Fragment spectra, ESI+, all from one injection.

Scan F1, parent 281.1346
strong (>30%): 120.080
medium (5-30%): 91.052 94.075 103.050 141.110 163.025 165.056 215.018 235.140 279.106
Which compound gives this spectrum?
Small ions: 120.080 C8H10N+, 103.050 C3H7N2O2+. No formula scored well. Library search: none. Observed at 3.4 min.

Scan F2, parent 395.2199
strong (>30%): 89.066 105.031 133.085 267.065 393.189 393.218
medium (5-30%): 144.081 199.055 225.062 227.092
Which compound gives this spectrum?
Small ions: 144.081 C10H10N+. No formula scored well. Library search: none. Observed at 3.8 min.

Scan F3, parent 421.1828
strong (>30%): 105.034 [C7H5O+] 149.059 [C9H9O2+]
medium (5-30%): 150.063 211.097 [C11H15O4+]
weak (<5%): 106.036 247.085
Annotation?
Best ion formula, uncertain: C22H29O8+. Estimated probability 0.83. Observed at 4.1 min.
Chance of each structure for C11H14O4 [2M+H]+: 0.30 2-(2-Hydroxyethoxy)ethyl benzoate, O=C(OCCOCCO)c1ccccc1; 0.70 something else

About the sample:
Species: Homo sapiens
Mass spectrometer: maXis
Study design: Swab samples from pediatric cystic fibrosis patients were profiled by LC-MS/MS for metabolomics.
Method: maXis LC-MS/MS
Clinical group: pediatric cystic fibrosis
Study: Pediatric CF samples
